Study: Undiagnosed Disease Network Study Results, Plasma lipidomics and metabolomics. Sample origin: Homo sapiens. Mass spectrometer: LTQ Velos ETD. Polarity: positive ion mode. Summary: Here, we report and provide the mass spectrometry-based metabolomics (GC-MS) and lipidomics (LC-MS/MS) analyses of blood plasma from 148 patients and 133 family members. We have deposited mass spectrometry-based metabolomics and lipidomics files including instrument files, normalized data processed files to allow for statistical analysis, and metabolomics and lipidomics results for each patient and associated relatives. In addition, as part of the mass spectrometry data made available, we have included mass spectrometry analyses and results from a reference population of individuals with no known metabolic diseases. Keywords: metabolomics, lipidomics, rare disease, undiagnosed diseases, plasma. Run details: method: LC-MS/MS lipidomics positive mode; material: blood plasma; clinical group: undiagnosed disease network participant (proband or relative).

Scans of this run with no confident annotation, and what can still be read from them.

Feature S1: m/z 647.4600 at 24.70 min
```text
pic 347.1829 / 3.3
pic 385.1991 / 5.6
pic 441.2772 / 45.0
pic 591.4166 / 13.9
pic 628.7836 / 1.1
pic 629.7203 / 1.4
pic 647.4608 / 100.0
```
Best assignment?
Ion formula probably C42H64O3P+. A better scan would help confirm this.

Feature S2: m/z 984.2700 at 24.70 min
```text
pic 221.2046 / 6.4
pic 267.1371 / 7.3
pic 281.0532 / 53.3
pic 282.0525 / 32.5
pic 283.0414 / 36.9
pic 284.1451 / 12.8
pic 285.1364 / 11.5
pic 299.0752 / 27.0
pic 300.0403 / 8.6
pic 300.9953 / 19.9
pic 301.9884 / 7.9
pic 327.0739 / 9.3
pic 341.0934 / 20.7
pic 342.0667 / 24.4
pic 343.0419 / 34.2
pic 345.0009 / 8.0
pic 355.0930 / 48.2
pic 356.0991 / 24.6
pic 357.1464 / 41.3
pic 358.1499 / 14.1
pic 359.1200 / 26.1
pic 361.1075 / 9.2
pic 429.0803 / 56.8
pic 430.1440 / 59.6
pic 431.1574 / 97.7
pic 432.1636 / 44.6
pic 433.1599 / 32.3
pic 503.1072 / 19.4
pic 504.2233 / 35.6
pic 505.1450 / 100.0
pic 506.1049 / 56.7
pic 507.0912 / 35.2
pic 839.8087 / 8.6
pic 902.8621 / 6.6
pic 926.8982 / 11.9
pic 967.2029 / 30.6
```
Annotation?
Reads as siloxane background ion. A better scan would help confirm this. (p = 0.90)

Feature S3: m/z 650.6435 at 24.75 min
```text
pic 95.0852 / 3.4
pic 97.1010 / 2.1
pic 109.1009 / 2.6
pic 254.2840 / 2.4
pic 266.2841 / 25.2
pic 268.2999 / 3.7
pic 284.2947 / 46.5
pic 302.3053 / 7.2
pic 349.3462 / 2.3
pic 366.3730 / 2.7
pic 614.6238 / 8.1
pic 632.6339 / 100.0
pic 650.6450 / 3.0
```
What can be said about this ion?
Tentatively the lipid Cer 42:1;O2 (C42H83NO3, [M+H]+). (p = 0.67).
Peak formulas, by exact mass: m/z 266.2841 C18H36N+; m/z 284.2947 C18H38NO+; m/z 302.3053 C18H40NO2+; m/z 614.6238 C42H80NO+ loss of 2 H2O; m/z 632.6339 C42H82NO2+ loss of H2O; m/z 650.6450 C42H84NO3+ (precursor)
